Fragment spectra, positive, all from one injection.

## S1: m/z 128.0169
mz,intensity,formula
82.0081,3,
84.9564,14,
86.9539,7,
86.9868,5,
100.0199,5,C4H6NS+
102.9672,3,
105.0032,8,
110.0055,42,C5H4NS+
111.0066,5,
128.0164,100,C5H6NOS+ (precursor)
ID: [M+H]+ of C5H5NOS; best candidate, uncertain: Pyrithione, On1ccccc1=S. Estimated probability 0.65. Retention 0.2 min.
Ranked candidates for C5H5NOS [M+H]+: Pyrithione, On1ccccc1=S: 65% | something else: 35%

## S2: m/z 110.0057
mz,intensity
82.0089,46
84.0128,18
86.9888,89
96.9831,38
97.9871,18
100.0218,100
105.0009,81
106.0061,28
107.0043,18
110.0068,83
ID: Ion formula C5H4NS+; adduct and structure open. Another ion of the same compound would help confirm this. Retention 0.2 min.

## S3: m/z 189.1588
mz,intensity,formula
76.0699,3,
84.0769,6,
100.0727,23,
114.8916,5,
117.1133,3,
120.0020,3,
122.9199,5,
130.0834,20,
171.1478,54,C9H19N2O+
189.1585,100,C9H21N2O2+ (precursor)
ID: Tentative composition C9H21N2O2+. Estimated probability 0.84. Retention 0.2 min.

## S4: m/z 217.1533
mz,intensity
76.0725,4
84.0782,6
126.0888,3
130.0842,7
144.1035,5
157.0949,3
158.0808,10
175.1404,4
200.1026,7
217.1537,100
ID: Tentative composition C10H21N2O3+. This spectrum alone may not be enough to confirm it. Retention 0.3 min.

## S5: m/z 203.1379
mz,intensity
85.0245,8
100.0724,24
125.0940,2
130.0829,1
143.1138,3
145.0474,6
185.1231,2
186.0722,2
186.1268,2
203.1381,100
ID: Ion C9H19N2O3+, likely [M+H]+ of C9H18N2O3; structure open. Retention 0.3 min.

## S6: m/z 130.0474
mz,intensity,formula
84.0400,29,C2H7NNaO+
88.0338,5,
111.0039,5,
114.0499,4,
130.0467,100,C3H9NNaO3+ (precursor)
ID: Tentative composition C3H9NNaO3+. Estimated probability 0.78. Retention 0.4 min.

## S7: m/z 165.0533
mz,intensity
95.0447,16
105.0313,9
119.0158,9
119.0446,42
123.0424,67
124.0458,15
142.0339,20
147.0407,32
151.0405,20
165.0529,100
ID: Tentative composition C9H9O3+. Retention 0.4 min.

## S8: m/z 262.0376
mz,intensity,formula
136.0735,38,C8H10NO+ tyrosine immonium
165.0545,8,C9H9O3+
216.0316,100,C8H10NO4S+
217.0344,4,
218.0259,6,
262.0384,28,C9H12NO6S+ (precursor)
ID: Likely tyrosine O-sulfate, NC(Cc1ccc(OS(=O)(=O)O)cc1)C(=O)O (C9H11NO6S, [M+H]+). Class: Carboxylic acids and derivatives. Estimated probability 0.71. Retention 0.4 min.
Ranked candidates for C9H11NO6S [M+H]+: tyrosine O-sulfate, NC(Cc1ccc(OS(=O)(=O)O)cc1)C(=O)O: 71% | something else: 29%

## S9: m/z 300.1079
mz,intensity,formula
85.0240,17,
130.0439,1,
139.0024,3,
144.0994,6,C7H14NO2+
151.0866,2,
156.0740,2,
167.0554,6,C5H11O6+
179.0532,3,C6H11O6+
241.0336,6,C10H9O7+
300.1078,100,C13H18NO7+ (precursor)
ID: Ion C13H18NO7+, likely [M+H]+ of C13H17NO7; structure open. Estimated probability 0.71. Retention 0.4 min.

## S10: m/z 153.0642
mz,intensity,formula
136.0370,29,C7H6NO2+
137.0573,3,
153.0647,100,C7H9N2O2+ (precursor)
ID: Ion C7H9N2O2+, likely [M+H]+ of C7H8N2O2; structure open. This scan alone may not settle the call. Estimated probability 0.80. Retention 0.4 min.
Ranked candidates for C7H8N2O2 [M+H]+: N1-Methyl-4-pyridone-3-carboxamide, Cn1ccc(=O)c(C(N)=O)c1: 25% | 1,5,6,7-tetrahydrocyclopenta[d]pyrimidine-2,4-dione, O=c1[nH]c2c(c(=O)[nH]1)CCC2: 3% | something else: 72%

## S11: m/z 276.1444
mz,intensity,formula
85.0250,9,
103.0372,2,C4H7O3+
115.0366,5,C5H7O3+
144.0997,3,C7H14NO2+
171.0629,1,C8H11O4+
199.0577,11,C9H11O5+
200.0612,1,
217.0697,15,C9H13O6+
218.0739,1,
276.1445,100,C12H22NO6+ (precursor)
ID: Tentatively the lipid CAR 5:1;O2 (C12H21NO6, [M+H]+). Estimated probability 0.66. Retention 0.4 min.

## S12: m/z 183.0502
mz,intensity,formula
140.0437,4,C5H6N3O2+
148.0357,4,
159.9666,1,
165.0394,1,C6H5N4O2+
166.0256,3,
166.0480,19,
167.0226,1,
167.0473,2,
168.0243,1,
183.0503,100,C6H7N4O3+ (precursor)
ID: Tentative composition C6H7N4O3+. Estimated probability 0.64. Retention 0.5 min.
Ranked candidates for C6H6N4O3 [M+H]+: Cn1c(=O)[nH]c(=O)c2c1ncn2O (in silico): 9% | 3-hydroxy-9-methylpurine-2,6-dione, Cn1cnc2c(=O)[nH]c(=O)n(O)c21: 9% | 3-hydroxy-7-methylpurine-2,6-dione, Cn1cnc2c1c(=O)[nH]c(=O)n2O: 5% | something else: 77%

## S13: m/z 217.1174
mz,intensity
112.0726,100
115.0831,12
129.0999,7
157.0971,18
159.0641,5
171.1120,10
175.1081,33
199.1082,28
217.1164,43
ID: Likely 2,5-Bis(acetylamino)pentanoic acid, CC(=O)NCCCC(NC(C)=O)C(=O)O (C9H16N2O4, [M+H]+). Retention 0.5 min.

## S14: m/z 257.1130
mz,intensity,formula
125.0691,20,C6H9N2O+
133.0440,3,
170.0641,4,
176.9954,3,
188.0760,3,
200.0541,3,C8H10NO5+
212.0547,3,C9H10NO5+
214.0389,3,
240.0863,19,C11H14NO5+
257.1126,100,C11H17N2O5+ (precursor)
ID: Tentative composition C11H17N2O5+. Estimated probability 0.52. Retention 0.5 min.
Ranked candidates for C11H16N2O5 [M+H]+: 1-(beta-Ribofuranosyl)-1,4-dihydronicotinamide, NC(=O)C1=CN(C2OC(CO)C(O)C2O)C=CC1: 39% | something else: 61%

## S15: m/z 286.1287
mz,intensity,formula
85.0235,9,
120.9622,3,
125.0200,12,
143.0358,2,
144.1021,5,C7H14NO2+
209.0430,28,C10H9O5+
210.0475,4,
227.0530,16,C10H11O6+
228.0583,5,
286.1283,100,C13H20NO6+ (precursor)
ID: Ion C13H20NO6+, likely [M+H]+ of C13H19NO6; structure open. This scan alone may not settle the call. Estimated probability 0.83. Retention 0.5 min.
Ranked candidates for C13H19NO6 [M+H]+: 5-hydroxymethyl-2-furoylcarnitine, C[N+](C)(C)CC(CC(=O)[O-])OC(=O)c1ccc(CO)o1: 46% | C=C(C(=C)C(=O)OC(CC(=O)[O-])C[N+](C)(C)C)C(=O)O: 6% | something else: 48%

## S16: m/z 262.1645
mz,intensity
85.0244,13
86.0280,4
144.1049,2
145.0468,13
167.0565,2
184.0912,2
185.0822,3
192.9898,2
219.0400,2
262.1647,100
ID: Tentative composition C12H24NO5+. This scan alone may not settle the call. Retention 0.5 min.

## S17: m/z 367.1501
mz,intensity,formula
229.0966,19,C13H13N2O2+
230.0798,83,C13H12NO3+
231.0862,15,C10H15O6+
247.1072,50,C13H15N2O3+
258.1122,23,C15H16NO3+
271.1074,20,C15H15N2O3+
332.1146,30,
349.1366,19,C17H21N2O6+
350.1276,28,
367.1495,100,C17H23N2O7+ (precursor)
ID: [M+H]+ of C17H22N2O7; a weak lead is Tryptophan 2-C-mannoside, NC(Cc1c(C2OC(CO)C(O)C(O)C2O)[nH]c2ccccc12)C(=O)O or something close to it. Estimated probability 0.67. Retention 0.6 min.
Ranked candidates for C17H22N2O7 [M+H]+: Tryptophan 2-C-mannoside, NC(Cc1c(C2OC(CO)C(O)C(O)C2O)[nH]c2ccccc12)C(=O)O: 41% | O=C(O)C1Cc2c([nH]c3ccccc23)C(C(O)C(O)C(O)C(O)CO)N1: 9% | something else: 50%

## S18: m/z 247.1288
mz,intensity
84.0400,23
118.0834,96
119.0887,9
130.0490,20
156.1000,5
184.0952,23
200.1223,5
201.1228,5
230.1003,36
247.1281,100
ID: Ion formula C10H19N2O5+; adduct and structure open. This scan alone may not settle the call. Retention 0.6 min.

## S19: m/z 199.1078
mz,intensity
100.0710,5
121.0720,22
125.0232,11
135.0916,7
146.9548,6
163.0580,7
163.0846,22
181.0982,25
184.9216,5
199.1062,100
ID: Tentative composition C9H15N2O3+. Retention 0.7 min.

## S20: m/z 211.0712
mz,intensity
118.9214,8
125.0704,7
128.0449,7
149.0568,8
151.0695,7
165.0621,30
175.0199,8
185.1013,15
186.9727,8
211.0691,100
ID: Ion formula C9H11N2O4+; adduct and structure open. This scan alone may not settle the call. Retention 0.7 min.

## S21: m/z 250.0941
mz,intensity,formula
114.0248,9,
136.0611,100,C5H6N5+
137.0656,6,
186.0164,5,
205.0688,7,C9H9N4O2+
205.0938,8,
217.0923,8,
228.9727,6,
242.0463,5,
250.0923,57,C10H12N5O3+ (precursor)
ID: Ion formula C10H12N5O3+; adduct and structure open. Estimated probability 1.00. Retention 0.7 min.
Ranked candidates: Adenosine, Nc1ncnc2c1ncn2C1OC(CO)C(O)C1O as [M+H-H2O]+: 30% | Nc1ncnc2c1ncn2C1OC(CO)=CC1O as [M+H]+: 7% | 5-(6-aminopurin-9-yl)-3-hydroxyoxolane-2-carbaldehyde, Nc1ncnc2c1ncn2C1CC(O)C(C=O)O1 as [M+H]+: 5% | something else: 58%

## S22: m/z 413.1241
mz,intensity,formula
97.0248,9,
136.0594,100,
137.0551,12,
162.0167,14,
218.0483,8,
218.9413,5,
224.0354,8,C10H10NO3S+
260.0573,15,
278.0693,6,
413.1243,58,C15H21N6O6S+ (precursor)
ID: Ion C15H21N6O6S+, likely [M+H]+ of C15H20N6O6S; structure open. This scan alone may not settle the call. Estimated probability 0.92. Retention 0.8 min.
Ranked candidates for C15H20N6O6S [M+H]+: CC(=O)NC(CSCC1OC(n2cnc3c(N)ncnc32)C(O)C1O)C(=O)O (in silico): 19% | something else: 81%

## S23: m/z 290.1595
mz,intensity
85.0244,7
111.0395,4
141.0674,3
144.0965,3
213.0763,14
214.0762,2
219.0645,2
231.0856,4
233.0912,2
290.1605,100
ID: Ion formula C13H24NO6+; adduct and structure open. Retention 0.8 min.

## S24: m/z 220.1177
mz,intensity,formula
90.0514,12,
98.0191,4,
116.0323,4,C4H6NO3+
124.0745,3,C7H10NO+
142.0880,3,
184.0959,9,C9H14NO3+
190.9588,4,
195.9642,5,
202.1060,19,C9H16NO4+
220.1170,100,C9H18NO5+ (precursor)
ID: Likely pantothenic acid, CC(C)(CO)C(O)C(=O)NCCC(=O)O (C9H17NO5, [M+H]+). This scan alone may not settle the call. Estimated probability 0.87. Retention 0.9 min.
Ranked candidates for C9H17NO5 [M+H]+: pantothenic acid, CC(C)(CO)C(O)C(=O)NCCC(=O)O: 87% | something else: 13%

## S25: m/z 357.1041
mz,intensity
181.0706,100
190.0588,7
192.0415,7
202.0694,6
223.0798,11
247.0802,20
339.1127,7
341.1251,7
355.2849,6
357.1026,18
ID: Neutral losses: C6H8O6 to 181.0706. Ranked ion formulas (unconfirmed): C13H17N4O8+ (score 0.15, explains 75%). Retention 0.9 min.

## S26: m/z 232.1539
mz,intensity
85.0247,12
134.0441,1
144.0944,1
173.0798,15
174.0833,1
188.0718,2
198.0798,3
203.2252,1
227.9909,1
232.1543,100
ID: Ion formula C11H22NO4+; adduct and structure open. Retention 0.9 min.

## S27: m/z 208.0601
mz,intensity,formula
131.0704,10,
143.9925,5,
149.0627,6,
162.0529,100,C9H8NO2+
163.0561,13,
175.0247,6,
181.0630,8,
190.0540,10,
208.0584,15,C10H10NO4+ (precursor)
ID: Ion C10H10NO4+, likely [M+H]+ of C10H9NO4; structure open. Estimated probability 0.89. Retention 1.0 min.

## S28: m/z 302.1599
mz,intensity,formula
89.0206,6,
113.0561,9,
120.9629,18,
129.0530,46,C6H9O3+
141.0185,8,C6H5O4+
197.0834,15,
243.0880,8,
269.1039,5,
277.9180,5,
302.1569,100,C14H24NO6+ (precursor)
ID: Tentative composition C14H24NO6+. This scan alone may not settle the call. Estimated probability 0.77. Retention 1.0 min.

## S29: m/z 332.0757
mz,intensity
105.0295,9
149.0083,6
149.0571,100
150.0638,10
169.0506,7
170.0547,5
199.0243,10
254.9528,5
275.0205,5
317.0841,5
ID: Unknown. Retention 1.1 min.

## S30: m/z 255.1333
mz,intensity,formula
133.0654,11,C9H9O+
148.1127,38,
175.1220,66,C11H15N2+
192.1078,9,
200.9388,12,
220.9914,10,
233.9524,9,
237.1226,40,C12H17N2O3+
239.1534,10,
255.1348,100,C12H19N2O4+ (precursor)
ID: Likely pyrraline, NC(CCCCn1c(C=O)ccc1CO)C(=O)O (C12H18N2O4, [M+H]+). Estimated probability 0.81. Retention 1.1 min.
Ranked candidates for C12H18N2O4 [M+H]+: pyrraline, NC(CCCCn1c(C=O)ccc1CO)C(=O)O: 81% | something else: 19%

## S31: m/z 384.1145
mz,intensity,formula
188.0482,7,
192.0464,6,
218.0436,4,
234.0601,12,
252.0729,100,C9H10N5O4+
253.0748,22,
384.1159,37,C14H18N5O8+ (precursor)
ID: [M+H]+ of C14H17N5O8; best candidate, uncertain: S-N6-succinyladenosine, O=C(O)CC(Nc1ncnc2c1ncn2C1OC(CO)C(O)C1O)C(=O)O. This scan alone may not settle the call. Estimated probability 0.66. Retention 1.2 min.
Ranked candidates for C14H17N5O8 [M+H]+: S-N6-succinyladenosine, O=C(O)CC(Nc1ncnc2c1ncn2C1OC(CO)C(O)C1O)C(=O)O: 66% | something else: 34%

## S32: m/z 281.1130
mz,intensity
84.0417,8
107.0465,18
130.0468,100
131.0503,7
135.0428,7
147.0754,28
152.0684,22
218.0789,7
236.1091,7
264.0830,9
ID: Ion C13H17N2O5+, likely [M+H]+ of C13H16N2O5; structure open. Much of the strong signal is not assigned to this ion. Retention 1.2 min.

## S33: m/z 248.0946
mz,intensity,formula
107.0451,13,
108.0461,6,
125.0560,6,
153.0522,11,C8H9O3+
171.0621,15,C8H11O4+
201.1189,6,
231.0686,100,C10H15O4S+
232.0745,11,
233.0655,7,
248.0955,39,C10H18NO4S+ (precursor)
ID: Tentative composition C10H18NO4S+. This scan alone may not settle the call. Estimated probability 0.84. Retention 1.3 min.

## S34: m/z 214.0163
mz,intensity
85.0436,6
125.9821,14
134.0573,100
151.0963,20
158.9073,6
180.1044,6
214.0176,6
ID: Ion formula C8H8NO4S+; adduct and structure open. This scan alone may not settle the call. Much of the strong signal is not assigned to this ion. Retention 1.4 min.

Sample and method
Species: Homo sapiens
MS platform: maXis
Study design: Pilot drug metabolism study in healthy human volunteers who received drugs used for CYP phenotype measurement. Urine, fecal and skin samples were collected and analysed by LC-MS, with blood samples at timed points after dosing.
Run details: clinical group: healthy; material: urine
Study: DrugMetabolism
